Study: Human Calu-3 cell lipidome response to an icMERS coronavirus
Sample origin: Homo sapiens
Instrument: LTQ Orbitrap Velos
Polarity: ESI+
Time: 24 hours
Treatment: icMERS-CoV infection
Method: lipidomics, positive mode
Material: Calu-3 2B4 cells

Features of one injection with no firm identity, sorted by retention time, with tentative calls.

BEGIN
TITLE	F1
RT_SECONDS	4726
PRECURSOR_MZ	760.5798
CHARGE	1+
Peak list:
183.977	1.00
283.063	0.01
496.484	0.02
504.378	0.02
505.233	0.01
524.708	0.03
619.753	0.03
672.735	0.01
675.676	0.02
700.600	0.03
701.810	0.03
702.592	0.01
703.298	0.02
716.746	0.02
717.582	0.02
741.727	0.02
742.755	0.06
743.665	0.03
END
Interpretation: Tentative composition C42H83NO8P+. This scan alone may not settle the call. Confidence 0.87.

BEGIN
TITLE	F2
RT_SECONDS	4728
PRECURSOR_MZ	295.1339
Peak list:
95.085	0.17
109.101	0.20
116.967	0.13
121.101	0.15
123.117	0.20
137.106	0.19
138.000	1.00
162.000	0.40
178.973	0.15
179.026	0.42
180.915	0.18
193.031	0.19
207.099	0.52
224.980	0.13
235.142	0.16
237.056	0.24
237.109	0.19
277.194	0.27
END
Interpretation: Fragments with one fitting formula: 123.117 C9H15+, 121.101 C9H13+, 109.101 C8H13+, 95.085 C7H11+.

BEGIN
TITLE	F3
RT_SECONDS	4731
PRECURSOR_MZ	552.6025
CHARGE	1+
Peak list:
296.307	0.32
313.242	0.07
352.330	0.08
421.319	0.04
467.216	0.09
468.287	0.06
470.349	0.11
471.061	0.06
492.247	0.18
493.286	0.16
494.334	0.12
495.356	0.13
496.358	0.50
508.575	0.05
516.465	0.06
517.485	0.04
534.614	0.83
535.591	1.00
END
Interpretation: Tentative composition C37H78NO+. This scan alone may not settle the call.

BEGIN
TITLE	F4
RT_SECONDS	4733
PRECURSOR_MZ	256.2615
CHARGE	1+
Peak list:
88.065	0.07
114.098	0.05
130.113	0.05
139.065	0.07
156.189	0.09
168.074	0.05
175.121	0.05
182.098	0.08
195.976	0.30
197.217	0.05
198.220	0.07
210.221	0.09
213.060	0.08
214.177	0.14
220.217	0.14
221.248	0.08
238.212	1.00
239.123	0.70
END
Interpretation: Tentative composition C16H34NO+. Much of the strong signal is not assigned to this ion.

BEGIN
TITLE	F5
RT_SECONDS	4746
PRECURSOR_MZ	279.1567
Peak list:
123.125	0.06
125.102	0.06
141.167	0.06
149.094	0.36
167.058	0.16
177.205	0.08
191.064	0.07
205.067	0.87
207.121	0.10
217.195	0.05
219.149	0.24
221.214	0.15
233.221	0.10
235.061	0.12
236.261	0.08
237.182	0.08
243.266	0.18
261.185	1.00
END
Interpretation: Composition C16H23O4+; not identified further. This scan alone may not settle the call. Much of the strong signal is not assigned to this ion.

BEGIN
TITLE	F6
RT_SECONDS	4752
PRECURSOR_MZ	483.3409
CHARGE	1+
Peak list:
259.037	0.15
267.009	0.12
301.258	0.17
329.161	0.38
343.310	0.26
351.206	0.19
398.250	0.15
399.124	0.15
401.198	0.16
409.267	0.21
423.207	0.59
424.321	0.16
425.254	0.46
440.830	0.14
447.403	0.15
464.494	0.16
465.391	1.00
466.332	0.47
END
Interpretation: Composition C29H48NaO4+; not identified further. This scan alone may not settle the call.

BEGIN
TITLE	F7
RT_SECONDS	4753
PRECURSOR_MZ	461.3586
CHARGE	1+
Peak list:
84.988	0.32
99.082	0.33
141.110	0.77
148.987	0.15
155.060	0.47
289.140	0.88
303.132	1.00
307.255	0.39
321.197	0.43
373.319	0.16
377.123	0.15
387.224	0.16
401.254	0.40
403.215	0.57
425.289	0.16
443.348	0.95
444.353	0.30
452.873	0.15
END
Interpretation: Tentative composition C29H49O4+. This scan alone may not settle the call. Much of the strong signal is not assigned to this ion.

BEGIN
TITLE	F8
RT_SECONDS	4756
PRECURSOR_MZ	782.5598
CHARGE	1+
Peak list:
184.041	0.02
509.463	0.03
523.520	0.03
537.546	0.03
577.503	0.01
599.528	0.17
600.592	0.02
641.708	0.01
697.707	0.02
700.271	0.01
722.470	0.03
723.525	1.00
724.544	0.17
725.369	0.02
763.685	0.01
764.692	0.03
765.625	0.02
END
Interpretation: Lipid PC 34:1 (C42H82NO8P, [M+Na]+); chains and positions are not fixed. This scan alone may not settle the call. Confidence 0.90.
Annotated peaks: 723.525 = C40H77NaO7P+

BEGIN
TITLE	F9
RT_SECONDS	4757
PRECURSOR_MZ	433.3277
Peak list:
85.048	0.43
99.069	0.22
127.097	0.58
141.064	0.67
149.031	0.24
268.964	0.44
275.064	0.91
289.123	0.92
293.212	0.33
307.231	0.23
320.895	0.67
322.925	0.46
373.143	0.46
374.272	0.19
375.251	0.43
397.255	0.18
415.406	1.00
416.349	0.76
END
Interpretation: Tentative composition C27H45O4+. Much of the strong signal is not assigned to this ion.

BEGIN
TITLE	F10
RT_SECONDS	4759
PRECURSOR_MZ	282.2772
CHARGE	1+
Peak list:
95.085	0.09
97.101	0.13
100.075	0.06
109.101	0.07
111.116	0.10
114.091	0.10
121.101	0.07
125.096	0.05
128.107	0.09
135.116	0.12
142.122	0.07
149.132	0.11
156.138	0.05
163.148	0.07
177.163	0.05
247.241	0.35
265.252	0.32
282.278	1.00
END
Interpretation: A weak lead: FA 18:1 amide, C18H35NO, [M+H]+. Confidence 0.61.
Annotated peaks: 282.278 = C18H36NO+ precursor; 265.252 = C18H33O+; 247.241 = C18H31+; 156.138 = C9H18NO+; 149.132 = C11H17+; 142.122 = C8H16NO+; 135.116 = C10H15+; 128.107 = C7H14NO+; 125.096 = C8H13O+; 121.101 = C9H13+; 114.091 = C6H12NO+; 111.116 = C8H15+; 109.101 = C8H13+; 100.075 = C5H10NO+; 97.101 = C7H13+; 95.085 = C7H11+

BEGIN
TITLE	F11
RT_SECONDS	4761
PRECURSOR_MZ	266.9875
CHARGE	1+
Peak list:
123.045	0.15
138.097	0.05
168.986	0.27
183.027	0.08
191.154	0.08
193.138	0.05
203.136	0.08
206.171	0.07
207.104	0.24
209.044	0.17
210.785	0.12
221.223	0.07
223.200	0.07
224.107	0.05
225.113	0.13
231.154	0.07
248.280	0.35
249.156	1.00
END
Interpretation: Likely inorganic or metal-containing ion. This scan alone may not settle the call. Confidence 0.78.

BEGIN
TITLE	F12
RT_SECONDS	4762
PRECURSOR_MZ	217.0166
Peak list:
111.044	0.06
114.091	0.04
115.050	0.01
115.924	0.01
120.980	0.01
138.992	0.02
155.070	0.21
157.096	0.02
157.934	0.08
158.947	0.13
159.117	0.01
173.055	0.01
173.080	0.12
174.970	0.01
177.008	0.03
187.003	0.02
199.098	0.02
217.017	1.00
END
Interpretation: Fragments with one fitting formula: 111.044 C6H7O2+.

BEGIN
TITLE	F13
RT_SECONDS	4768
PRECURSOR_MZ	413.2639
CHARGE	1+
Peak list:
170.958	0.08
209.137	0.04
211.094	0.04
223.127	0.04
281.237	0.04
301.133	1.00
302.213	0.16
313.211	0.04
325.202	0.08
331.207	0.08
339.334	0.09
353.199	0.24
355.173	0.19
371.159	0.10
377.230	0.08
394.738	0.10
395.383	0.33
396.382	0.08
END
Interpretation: Tentative composition C24H38NaO4+. This scan alone may not settle the call.

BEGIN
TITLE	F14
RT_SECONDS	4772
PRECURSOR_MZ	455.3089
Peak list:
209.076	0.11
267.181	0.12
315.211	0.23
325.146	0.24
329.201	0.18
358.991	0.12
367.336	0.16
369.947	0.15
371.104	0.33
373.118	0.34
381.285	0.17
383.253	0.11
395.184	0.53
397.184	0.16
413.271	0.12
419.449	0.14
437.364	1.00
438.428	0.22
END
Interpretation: Tentative composition C27H44NaO4+. This ion alone may not settle the call.

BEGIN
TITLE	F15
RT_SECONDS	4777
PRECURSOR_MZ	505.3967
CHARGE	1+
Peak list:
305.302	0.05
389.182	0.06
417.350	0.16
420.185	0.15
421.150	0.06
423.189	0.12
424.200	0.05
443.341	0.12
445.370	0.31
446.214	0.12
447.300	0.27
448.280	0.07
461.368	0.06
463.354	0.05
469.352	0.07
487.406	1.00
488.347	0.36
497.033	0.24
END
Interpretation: Tentative composition C30H53N2O4+. This scan alone may not settle the call.

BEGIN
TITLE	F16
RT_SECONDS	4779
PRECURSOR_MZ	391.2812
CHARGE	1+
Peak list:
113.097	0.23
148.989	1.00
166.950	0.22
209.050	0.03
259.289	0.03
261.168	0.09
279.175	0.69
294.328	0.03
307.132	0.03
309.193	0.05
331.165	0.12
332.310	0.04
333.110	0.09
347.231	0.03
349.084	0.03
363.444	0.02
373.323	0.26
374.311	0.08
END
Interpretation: Tentative composition C24H39O4+. Much of the strong signal is not assigned to this ion.

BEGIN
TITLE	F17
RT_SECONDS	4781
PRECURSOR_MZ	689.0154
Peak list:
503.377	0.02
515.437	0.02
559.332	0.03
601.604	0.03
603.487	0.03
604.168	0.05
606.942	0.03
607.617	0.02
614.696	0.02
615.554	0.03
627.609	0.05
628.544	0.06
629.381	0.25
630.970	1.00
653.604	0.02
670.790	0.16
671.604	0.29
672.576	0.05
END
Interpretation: Likely inorganic or metal-containing ion. Confidence 0.65.

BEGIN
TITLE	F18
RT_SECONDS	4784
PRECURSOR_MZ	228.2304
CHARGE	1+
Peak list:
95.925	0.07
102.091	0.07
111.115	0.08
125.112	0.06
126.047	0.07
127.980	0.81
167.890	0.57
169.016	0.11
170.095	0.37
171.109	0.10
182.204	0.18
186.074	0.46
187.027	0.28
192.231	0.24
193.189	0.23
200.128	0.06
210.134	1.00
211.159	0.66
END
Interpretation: Tentative composition C14H30NO+. This scan alone may not settle the call. Much of the strong signal is not assigned to this ion.

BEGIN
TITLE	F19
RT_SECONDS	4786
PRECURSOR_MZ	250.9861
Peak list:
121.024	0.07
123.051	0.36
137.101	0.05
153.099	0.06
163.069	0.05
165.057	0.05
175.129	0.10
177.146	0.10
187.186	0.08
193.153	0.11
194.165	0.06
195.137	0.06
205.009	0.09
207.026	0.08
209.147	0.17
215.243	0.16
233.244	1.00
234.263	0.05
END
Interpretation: Likely inorganic or metal-containing ion. This scan alone may not settle the call. Confidence 0.78.

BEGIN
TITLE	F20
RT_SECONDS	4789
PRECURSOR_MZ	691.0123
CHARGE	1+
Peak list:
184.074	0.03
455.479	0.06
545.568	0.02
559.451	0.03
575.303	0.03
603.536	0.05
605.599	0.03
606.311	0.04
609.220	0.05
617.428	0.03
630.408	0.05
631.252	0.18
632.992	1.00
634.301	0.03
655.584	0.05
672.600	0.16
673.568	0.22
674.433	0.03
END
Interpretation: Likely inorganic or metal-containing ion. This scan alone may not settle the call. Confidence 0.78.

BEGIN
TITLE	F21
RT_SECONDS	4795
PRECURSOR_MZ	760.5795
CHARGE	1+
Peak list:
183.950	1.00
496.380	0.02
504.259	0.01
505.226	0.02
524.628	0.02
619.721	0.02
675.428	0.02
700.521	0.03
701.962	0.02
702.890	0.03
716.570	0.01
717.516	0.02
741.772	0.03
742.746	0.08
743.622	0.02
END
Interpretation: Composition C42H83NO8P+; not identified further. This scan alone may not settle the call. Much of the strong signal is not assigned to this ion.

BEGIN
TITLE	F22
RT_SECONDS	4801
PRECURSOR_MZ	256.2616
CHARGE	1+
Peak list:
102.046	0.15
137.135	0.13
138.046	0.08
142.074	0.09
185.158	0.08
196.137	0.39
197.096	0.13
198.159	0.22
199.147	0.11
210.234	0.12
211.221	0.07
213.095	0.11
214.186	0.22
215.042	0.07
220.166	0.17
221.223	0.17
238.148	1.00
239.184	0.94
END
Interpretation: Tentative composition C16H34NO+. This scan alone may not settle the call. Much of the strong signal is not assigned to this ion.

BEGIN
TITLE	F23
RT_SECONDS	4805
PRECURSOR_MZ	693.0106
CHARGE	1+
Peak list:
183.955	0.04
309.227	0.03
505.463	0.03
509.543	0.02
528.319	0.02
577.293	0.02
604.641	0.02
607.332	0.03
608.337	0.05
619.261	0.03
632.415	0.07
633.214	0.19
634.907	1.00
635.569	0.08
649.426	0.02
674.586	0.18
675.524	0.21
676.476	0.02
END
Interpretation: Likely inorganic or metal-containing ion. This scan alone may not settle the call. Confidence 0.78.

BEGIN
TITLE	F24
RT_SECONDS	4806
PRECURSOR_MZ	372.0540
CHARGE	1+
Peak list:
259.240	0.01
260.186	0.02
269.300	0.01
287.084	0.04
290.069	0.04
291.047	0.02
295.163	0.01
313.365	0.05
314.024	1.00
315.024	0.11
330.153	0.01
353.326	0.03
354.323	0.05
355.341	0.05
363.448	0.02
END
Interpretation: Likely inorganic or metal-containing ion. This scan alone may not settle the call. Confidence 0.78.

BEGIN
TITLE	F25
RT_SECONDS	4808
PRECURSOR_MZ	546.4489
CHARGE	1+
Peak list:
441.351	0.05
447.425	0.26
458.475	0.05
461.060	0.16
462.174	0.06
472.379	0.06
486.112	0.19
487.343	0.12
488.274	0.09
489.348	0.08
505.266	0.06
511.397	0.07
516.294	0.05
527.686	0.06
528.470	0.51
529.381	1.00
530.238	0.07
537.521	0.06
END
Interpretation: Tentative composition C34H60NO4+. This scan alone may not settle the call.
